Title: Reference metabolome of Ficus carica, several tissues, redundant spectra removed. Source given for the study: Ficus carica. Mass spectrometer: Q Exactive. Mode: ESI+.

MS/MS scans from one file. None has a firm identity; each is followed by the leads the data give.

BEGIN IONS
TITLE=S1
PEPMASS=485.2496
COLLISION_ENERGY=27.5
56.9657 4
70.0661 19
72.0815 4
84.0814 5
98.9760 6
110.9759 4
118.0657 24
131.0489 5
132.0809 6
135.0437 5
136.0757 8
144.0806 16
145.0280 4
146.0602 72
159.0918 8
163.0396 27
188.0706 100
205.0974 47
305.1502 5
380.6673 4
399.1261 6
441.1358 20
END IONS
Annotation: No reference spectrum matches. Candidate ion formulas, none certain: C23H37N2O9+ (score 0.58, explains 71%). Assuming C23H37N2O9+: fragment formulas: 205.0974 C11H13N2O2+, 188.0706 C11H10NO2+, 163.0396 C9H7O3+, 146.0602 C9H8NO+.

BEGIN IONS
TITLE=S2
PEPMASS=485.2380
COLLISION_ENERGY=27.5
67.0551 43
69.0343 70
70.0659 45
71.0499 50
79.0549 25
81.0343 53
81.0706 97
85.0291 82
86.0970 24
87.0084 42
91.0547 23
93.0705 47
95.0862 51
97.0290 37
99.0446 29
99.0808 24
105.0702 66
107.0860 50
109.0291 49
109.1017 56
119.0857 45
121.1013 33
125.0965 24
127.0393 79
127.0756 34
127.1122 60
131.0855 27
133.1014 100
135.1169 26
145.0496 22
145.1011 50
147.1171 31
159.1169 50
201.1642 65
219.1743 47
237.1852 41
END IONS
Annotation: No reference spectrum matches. Formula: undetermined. Small ions: 133.1014 C10H13+, 85.0291 C4H5O2+, 81.0706 C6H9+.

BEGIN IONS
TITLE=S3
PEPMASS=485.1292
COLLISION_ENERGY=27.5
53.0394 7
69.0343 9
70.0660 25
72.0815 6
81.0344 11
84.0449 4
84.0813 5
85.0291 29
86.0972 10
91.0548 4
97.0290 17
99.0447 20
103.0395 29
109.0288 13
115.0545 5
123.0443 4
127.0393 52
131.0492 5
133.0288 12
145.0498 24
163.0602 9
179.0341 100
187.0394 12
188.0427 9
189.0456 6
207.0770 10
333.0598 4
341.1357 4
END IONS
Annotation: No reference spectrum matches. Formula: undetermined. Small ions: 145.0498 C6H9O4+, 127.0393 C6H7O3+, 103.0395 C4H7O3+.

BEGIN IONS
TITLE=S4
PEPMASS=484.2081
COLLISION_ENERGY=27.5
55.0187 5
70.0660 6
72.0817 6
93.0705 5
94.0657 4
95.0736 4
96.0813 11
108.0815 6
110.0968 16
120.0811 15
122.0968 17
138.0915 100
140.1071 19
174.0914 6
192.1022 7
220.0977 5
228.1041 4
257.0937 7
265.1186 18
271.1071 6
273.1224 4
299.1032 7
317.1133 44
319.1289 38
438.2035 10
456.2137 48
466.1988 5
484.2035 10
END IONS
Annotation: Main product ions: 456.2137 C24H30N3O6+, 319.1289 C16H19N2O5+, 317.1133 C16H17N2O5+, 138.0915 C8H12NO+. Ion C25H30N3O7+, likely [M+H]+ of C25H29N3O7; structure open. (p = 0.82)

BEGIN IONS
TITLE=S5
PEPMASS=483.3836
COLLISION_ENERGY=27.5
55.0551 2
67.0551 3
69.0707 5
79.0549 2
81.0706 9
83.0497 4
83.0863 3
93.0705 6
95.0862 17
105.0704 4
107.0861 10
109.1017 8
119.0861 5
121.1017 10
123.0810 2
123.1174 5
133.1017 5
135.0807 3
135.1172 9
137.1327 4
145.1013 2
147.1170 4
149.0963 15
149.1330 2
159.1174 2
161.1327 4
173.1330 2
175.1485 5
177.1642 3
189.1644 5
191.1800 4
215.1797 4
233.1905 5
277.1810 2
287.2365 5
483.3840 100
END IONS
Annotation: Tentative composition C32H51O3+. The call may need more than this one scan. (p = 0.77)

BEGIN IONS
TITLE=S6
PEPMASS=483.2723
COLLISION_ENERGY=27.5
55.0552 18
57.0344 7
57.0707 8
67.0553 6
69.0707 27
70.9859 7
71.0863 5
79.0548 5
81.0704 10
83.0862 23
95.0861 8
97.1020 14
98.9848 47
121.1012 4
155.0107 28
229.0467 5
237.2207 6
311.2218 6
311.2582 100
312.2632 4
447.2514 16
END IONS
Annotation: Assigned ions: 311.2582 C19H35O3+, 155.0107 C3H8O5P+, 98.9848 H4O4P+, 83.0862 C6H11+, 69.0707 C5H9+, 55.0552 C4H7+. Ion C22H44O9P+, likely [M+H]+ of C22H43O9P; structure open. Likely class: Glycerophospholipids. (p = 0.96)

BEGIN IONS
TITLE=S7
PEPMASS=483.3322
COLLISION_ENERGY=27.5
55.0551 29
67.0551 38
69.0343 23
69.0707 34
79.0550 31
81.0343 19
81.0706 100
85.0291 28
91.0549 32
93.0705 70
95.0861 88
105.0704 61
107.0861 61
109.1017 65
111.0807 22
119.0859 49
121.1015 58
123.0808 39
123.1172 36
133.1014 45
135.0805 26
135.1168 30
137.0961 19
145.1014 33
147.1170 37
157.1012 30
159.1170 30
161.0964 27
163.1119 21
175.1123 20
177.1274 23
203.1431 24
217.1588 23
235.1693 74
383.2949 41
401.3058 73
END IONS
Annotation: Fragment formulas: 401.3058 C26H41O3+, 235.1693 C15H23O2+, 109.1017 C8H13+, 95.0861 C7H11+, 93.0705 C7H9+, 81.0706 C6H9+. Tentative composition C27H47O7+. (p = 0.81)

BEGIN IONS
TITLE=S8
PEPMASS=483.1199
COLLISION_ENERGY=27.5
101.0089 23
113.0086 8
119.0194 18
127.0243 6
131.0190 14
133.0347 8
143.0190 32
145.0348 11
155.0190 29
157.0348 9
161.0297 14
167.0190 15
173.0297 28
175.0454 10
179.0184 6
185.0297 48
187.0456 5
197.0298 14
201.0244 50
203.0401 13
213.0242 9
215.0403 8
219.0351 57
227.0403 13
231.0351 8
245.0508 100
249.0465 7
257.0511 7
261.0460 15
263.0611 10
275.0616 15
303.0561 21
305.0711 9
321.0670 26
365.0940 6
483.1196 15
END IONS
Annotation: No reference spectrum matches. Candidate ion formulas, none certain: C22H24N2NaO7S+ (score 0.14, explains 96%). Losses from the precursor: C6H10O5 to 321.0670, C6H12O6 to 303.0561.

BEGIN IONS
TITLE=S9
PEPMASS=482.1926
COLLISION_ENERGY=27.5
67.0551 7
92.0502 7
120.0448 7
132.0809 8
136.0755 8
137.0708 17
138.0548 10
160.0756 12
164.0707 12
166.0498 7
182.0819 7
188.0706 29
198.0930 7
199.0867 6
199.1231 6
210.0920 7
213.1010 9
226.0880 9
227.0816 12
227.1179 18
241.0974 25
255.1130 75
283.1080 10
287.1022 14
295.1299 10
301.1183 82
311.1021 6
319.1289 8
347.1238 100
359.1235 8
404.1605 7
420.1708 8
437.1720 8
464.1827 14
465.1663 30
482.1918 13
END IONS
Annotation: Assigned ions: 465.1663 C25H25N2O7+, 347.1238 C17H19N2O6+, 301.1183 C16H17N2O4+, 255.1130 C15H15N2O2+. Ion C25H28N3O7+, likely [M+H]+ of C25H27N3O7; structure open. (p = 0.84)

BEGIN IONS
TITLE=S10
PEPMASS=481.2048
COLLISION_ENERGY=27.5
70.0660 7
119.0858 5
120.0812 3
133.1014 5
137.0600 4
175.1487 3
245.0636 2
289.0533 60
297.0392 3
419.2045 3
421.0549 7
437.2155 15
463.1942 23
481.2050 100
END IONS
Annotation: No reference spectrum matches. Formula: undetermined. Losses from the precursor: H2O to 463.1942, CO2 to 437.2155. Small ions: 137.0600 C8H9O2+, 133.1014 C10H13+, 119.0858 C9H11+.

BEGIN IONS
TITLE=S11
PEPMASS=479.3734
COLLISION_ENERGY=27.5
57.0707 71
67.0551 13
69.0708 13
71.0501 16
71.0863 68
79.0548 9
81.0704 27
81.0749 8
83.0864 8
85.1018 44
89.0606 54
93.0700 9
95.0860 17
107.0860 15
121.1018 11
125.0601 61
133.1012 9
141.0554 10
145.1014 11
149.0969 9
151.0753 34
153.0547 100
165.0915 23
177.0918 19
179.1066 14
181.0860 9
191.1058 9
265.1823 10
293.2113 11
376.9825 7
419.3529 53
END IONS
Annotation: Fragment formulas: 153.0547 C8H9O3+, 71.0863 C5H11+, 57.0707 C4H9+. Tentative composition C29H51O5+. (p = 0.78)

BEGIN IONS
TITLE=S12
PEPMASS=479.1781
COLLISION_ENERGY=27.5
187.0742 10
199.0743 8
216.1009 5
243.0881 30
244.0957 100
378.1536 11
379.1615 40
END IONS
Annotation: Tentative composition C21H27N4O9+. (p = 0.50)

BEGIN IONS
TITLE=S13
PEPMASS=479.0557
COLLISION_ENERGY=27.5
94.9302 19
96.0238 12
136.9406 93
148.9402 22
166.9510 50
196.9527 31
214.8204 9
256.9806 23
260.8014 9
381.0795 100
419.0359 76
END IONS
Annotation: Likely inorganic or metal-containing ion. (p = 0.80)

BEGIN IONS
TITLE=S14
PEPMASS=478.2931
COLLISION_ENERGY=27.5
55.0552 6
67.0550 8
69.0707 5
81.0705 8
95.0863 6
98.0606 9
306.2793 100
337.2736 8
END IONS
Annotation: Likely GP-NAE 18:2, CCCCCC=CCC=CCCCCCCCC(=O)NCCOP(=O)(O)OCC(O)CO or a close isomer (C23H44NO7P, [M+H]+). Likely class: Glycerophospholipids. (p = 0.73).
Possible structures for C23H44NO7P [M+H]+ (probability): GP-NAE 18:2, CCCCCC=CCC=CCCCCCCCC(=O)NCCOP(=O)(O)OCC(O)CO, p=73% | none of these, p=27%

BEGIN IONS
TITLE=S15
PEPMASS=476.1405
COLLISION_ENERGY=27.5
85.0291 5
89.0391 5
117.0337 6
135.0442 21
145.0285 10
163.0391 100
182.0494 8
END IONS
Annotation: Fragment formulas: 163.0391 C9H7O3+, 145.0285 C9H5O2+, 135.0442 C8H7O2+, 117.0337 C8H5O+. Tentative composition C19H26NO13+. (p = 0.61)

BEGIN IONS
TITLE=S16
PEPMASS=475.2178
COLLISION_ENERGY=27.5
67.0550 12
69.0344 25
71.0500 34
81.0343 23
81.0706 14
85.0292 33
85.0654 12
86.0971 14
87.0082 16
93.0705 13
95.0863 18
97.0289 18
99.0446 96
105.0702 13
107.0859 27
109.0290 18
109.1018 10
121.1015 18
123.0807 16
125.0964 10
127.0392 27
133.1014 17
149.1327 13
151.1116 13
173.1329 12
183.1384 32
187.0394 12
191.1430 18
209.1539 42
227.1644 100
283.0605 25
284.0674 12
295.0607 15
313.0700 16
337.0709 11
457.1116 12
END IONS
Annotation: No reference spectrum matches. Formula: undetermined. Losses from the precursor: C12H20O10 to 151.1116. Small ions: 127.0392 C6H7O3+, 107.0859 C8H11+, 99.0446 C5H7O2+.
